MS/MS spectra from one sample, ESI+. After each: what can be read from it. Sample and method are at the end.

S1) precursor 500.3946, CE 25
(441.2380,0.042)
(311.2579,0.273) C19H35O3+ loss of C9H19NO3
(293.2473,0.195) C19H33O2+
(214.1518,0.076)
(213.1484,1.000) C12H21O3+
(197.1535,0.064) C12H21O2+
(155.1064,0.064) C9H15O2+
(146.9815,0.042)
(109.1010,0.069) C8H13+
Identity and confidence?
Ion C28H54NO6+, likely [M+NH4]+ of C28H50O6; structure open.

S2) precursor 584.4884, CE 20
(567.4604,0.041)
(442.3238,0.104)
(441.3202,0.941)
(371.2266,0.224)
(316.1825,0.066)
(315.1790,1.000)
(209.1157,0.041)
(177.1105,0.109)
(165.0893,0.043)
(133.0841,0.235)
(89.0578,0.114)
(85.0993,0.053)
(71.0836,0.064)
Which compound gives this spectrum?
Best ion formula, uncertain: C34H66NO6+.

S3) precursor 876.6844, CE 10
(876.6838,0.707) C52H95NO7P+ (precursor)
(184.0733,1.000) C5H15NO4P+
What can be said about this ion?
Ion C52H95NO7P+, likely [M+H]+ of C52H94NO7P; structure open.

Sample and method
Species named by the depositors: Homo sapiens
Dataset: Recurrent unidentified spectra of human plasma (consensus spectra)
